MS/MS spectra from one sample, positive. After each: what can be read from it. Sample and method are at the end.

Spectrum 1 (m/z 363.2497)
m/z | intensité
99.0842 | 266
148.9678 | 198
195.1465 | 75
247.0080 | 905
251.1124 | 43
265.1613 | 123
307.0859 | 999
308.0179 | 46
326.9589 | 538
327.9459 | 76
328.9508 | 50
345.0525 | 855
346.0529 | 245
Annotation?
Best ion formula, uncertain: C22H35O4+. Some main peaks are unassigned, so the spectrum may be mixed. RT = 1.6 min

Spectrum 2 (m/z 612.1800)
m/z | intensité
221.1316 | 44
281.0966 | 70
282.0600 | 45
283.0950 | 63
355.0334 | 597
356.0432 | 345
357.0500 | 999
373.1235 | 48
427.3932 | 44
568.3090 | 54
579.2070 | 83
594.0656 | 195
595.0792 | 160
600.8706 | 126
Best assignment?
Reads as siloxane background ion. A better scan would help confirm this. RT = 1.6 min

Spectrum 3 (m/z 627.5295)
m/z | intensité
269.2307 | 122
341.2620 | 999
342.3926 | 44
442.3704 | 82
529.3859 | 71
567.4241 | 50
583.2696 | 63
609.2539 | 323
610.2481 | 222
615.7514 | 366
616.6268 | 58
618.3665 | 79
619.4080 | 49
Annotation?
Best ion formula, uncertain: C41H71O4+. Some main peaks are unassigned, so the spectrum may be mixed. RT = 1.7 min

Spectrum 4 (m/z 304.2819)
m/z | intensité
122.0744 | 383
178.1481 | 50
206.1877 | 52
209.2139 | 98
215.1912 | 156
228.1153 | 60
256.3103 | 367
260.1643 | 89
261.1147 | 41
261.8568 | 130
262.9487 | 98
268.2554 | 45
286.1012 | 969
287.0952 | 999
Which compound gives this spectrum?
Best ion formula, uncertain: C17H38NO3+. Some main peaks are unassigned, so the spectrum may be mixed. RT = 1.8 min

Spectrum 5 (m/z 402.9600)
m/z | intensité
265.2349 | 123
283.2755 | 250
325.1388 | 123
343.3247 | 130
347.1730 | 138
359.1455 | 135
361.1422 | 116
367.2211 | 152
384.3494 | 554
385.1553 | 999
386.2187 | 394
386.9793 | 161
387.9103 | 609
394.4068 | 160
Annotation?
Reads as inorganic or metal-containing ion. A better scan would help confirm this. RT = 1.8 min

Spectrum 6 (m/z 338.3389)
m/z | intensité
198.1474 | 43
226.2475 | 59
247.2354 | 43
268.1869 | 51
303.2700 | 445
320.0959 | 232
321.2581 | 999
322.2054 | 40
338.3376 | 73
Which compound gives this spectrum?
Ion formula C22H44NO+; adduct and structure open. A better scan would help confirm this. Some main peaks are unassigned, so the spectrum may be mixed. RT = 1.9 min

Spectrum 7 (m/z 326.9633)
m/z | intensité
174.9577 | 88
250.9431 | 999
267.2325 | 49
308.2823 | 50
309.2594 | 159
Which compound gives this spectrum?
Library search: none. Tentative formulas, best first: C10H9FKN2O3S2+ (35% of fragment height). If right, neutral C10H9FN2O3S2, [M+K]+. RT = 2.0 min

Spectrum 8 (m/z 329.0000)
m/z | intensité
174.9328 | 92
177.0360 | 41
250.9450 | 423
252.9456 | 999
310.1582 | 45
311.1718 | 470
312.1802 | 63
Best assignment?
Reads as inorganic or metal-containing ion. A better scan would help confirm this. RT = 2.0 min

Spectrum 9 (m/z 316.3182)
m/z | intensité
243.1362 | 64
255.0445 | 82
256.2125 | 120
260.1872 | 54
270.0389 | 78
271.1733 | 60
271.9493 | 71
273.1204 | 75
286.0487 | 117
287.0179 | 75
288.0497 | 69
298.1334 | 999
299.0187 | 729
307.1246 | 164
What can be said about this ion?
Best ion formula, uncertain: C19H42NO2+. Some main peaks are unassigned, so the spectrum may be mixed. RT = 2.1 min

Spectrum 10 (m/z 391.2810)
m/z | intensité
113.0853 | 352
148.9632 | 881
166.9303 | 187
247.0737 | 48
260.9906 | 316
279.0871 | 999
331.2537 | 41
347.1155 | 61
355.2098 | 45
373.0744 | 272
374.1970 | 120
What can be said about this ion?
Best ion formula, uncertain: C24H39O4+. A better scan would help confirm this. Some main peaks are unassigned, so the spectrum may be mixed. RT = 2.1 min

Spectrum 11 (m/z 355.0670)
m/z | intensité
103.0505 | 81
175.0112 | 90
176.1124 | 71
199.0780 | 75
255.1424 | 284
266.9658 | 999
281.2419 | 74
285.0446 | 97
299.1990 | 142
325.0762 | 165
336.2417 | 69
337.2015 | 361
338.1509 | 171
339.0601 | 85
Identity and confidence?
Reads as siloxane background ion. A better scan would help confirm this. RT = 2.2 min

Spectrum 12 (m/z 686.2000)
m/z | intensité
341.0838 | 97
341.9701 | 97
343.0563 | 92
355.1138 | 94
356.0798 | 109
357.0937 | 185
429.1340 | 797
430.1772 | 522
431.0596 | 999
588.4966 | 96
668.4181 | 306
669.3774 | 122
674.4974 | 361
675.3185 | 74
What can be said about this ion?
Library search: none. Tentative formulas, best first: C33H36NO15+ (57% of fragment height). RT = 2.3 min

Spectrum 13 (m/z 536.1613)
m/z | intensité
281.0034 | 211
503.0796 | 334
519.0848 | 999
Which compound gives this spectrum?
Reads as siloxane background ion. A better scan would help confirm this. RT = 2.3 min

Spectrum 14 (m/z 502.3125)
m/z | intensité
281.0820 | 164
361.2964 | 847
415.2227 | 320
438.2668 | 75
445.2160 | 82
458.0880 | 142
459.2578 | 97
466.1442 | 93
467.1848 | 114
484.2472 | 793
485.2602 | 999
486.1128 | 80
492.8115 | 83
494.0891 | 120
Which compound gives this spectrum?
Best ion formula, uncertain: C29H44NO6+. A better scan would help confirm this. Some main peaks are unassigned, so the spectrum may be mixed. RT = 2.5 min

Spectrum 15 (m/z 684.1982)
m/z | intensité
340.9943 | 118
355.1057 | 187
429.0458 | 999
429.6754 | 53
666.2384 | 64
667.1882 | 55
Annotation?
Reads as siloxane background ion. A better scan would help confirm this. RT = 2.5 min

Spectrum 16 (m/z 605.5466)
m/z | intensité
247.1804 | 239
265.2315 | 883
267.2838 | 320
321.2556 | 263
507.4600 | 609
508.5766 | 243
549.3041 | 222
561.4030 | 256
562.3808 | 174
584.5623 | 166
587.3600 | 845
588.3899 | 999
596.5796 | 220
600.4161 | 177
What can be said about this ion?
Best ion formula, uncertain: C39H73O4+. A better scan would help confirm this. RT = 2.6 min

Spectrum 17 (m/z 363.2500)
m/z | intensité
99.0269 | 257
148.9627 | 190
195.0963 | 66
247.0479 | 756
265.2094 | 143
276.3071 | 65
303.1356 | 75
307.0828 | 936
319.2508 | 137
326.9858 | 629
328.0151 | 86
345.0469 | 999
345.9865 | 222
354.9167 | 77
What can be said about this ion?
Best ion formula, uncertain: C22H35O4+. A better scan would help confirm this. Some main peaks are unassigned, so the spectrum may be mixed. RT = 2.7 min

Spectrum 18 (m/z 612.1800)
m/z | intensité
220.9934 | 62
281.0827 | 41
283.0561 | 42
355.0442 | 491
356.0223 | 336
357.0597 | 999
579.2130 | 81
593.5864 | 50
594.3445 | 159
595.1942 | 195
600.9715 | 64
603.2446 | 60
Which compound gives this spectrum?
Reads as siloxane background ion. A better scan would help confirm this. RT = 2.7 min

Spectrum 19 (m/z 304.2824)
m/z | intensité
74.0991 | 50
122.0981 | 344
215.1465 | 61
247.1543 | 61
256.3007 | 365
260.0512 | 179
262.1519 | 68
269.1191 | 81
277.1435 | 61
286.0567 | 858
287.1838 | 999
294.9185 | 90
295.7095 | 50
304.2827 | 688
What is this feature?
Ion formula C17H38NO3+; adduct and structure open. A better scan would help confirm this. Some main peaks are unassigned, so the spectrum may be mixed. RT = 2.8 min

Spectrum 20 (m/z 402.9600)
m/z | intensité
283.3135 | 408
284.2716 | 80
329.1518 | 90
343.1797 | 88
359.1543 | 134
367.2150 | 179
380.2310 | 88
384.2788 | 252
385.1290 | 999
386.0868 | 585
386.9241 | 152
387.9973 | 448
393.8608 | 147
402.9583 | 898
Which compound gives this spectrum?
Reads as inorganic or metal-containing ion. A better scan would help confirm this. RT = 2.9 min

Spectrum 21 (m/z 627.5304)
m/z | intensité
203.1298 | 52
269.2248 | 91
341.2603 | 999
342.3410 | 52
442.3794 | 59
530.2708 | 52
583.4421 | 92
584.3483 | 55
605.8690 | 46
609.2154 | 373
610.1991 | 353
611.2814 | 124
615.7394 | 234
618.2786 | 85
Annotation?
Best ion formula, uncertain: C41H71O4+. Some main peaks are unassigned, so the spectrum may be mixed. RT = 3.0 min

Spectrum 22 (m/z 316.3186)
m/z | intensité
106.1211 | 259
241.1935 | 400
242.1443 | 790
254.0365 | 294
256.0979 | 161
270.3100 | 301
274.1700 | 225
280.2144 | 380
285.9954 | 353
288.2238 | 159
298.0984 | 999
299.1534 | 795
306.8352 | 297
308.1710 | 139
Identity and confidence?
Best ion formula, uncertain: C19H42NO2+. Some main peaks are unassigned, so the spectrum may be mixed. RT = 3.1 min

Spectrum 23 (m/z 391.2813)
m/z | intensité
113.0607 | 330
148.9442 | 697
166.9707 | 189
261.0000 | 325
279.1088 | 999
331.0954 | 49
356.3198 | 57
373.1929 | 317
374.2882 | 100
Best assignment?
Best ion formula, uncertain: C24H39O4+. A better scan would help confirm this. Some main peaks are unassigned, so the spectrum may be mixed. RT = 3.2 min

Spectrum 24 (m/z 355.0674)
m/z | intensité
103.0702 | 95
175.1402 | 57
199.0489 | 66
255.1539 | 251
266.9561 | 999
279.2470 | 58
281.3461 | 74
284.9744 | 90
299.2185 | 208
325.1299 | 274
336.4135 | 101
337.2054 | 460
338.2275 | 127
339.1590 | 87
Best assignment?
Reads as siloxane background ion. A better scan would help confirm this. RT = 3.3 min

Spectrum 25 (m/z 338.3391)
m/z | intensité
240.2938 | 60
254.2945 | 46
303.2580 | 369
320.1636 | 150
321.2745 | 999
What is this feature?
Best ion formula, uncertain: C22H44NO+. A better scan would help confirm this. Some main peaks are unassigned, so the spectrum may be mixed. RT = 3.3 min

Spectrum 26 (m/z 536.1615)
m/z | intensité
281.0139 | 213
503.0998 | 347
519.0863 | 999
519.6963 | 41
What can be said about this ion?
Reads as siloxane background ion. A better scan would help confirm this. RT = 3.4 min

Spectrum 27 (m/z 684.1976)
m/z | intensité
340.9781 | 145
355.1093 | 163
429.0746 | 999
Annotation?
Reads as siloxane background ion. A better scan would help confirm this. RT = 3.6 min

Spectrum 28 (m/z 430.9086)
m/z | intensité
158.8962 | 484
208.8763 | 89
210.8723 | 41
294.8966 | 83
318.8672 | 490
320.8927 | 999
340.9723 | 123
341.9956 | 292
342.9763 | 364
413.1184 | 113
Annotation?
Reads as inorganic or metal-containing ion. RT = 3.7 min

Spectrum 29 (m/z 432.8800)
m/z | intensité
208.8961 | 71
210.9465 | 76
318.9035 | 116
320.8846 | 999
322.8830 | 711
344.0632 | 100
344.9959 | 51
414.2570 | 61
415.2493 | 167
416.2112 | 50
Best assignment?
Reads as inorganic or metal-containing ion. A better scan would help confirm this. RT = 3.7 min

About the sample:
Organism: Homo sapiens
MS platform: LTQ Orbitrap Velos
Preparation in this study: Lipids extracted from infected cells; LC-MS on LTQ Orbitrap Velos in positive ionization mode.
Material: cells
Dose: MOI 5
Time: 24 h post-infection
Method: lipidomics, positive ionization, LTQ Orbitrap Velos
Treatment: icSARS-CoV infection
Strain: 2B4
Dataset: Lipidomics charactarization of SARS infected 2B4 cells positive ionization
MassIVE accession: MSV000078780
